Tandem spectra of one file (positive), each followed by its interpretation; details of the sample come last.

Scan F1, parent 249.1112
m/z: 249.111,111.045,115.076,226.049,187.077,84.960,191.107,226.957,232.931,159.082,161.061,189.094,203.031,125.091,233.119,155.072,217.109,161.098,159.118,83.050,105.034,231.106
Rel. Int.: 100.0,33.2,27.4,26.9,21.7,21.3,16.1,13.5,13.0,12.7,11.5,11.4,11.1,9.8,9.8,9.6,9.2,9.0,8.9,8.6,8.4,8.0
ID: Tentative composition C14H17O4+. The call may need more than this one scan. RT 149 s.

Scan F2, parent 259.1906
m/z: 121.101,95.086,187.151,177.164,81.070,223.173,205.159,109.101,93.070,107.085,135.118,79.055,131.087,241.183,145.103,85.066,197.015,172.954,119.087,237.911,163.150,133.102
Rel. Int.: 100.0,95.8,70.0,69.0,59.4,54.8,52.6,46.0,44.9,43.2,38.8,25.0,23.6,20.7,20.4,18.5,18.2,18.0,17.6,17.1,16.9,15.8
annotation: C9H13+,C7H11+,-,C13H21+,C6H9+,-,C14H21O+,C8H13+,C7H9+,C8H11+,-,C6H7+,-,-,-,C5H9O+,-,-,-,-,-,C10H13+
ID: C14H27O4+; most likely C14H26O4 as [M+H]+. No structure assigned. RT 165 s.

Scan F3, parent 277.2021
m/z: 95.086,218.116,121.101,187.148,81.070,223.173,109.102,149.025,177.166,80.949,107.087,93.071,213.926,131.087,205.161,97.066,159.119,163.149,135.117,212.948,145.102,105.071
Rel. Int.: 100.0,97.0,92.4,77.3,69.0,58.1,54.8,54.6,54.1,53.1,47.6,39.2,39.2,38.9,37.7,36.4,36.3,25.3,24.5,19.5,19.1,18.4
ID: Candidate ion formulas, none certain: C14H29O5+ (41% of fragment height). RT 165 s.

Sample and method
Source: Zea mays with Bacillus subtilis
Mass spectrometer: Q-Exactive
Preparation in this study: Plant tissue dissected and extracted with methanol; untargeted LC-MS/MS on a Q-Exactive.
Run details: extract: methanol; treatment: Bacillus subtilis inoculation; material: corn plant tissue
Data set: Corn-Bacillus Interaction V
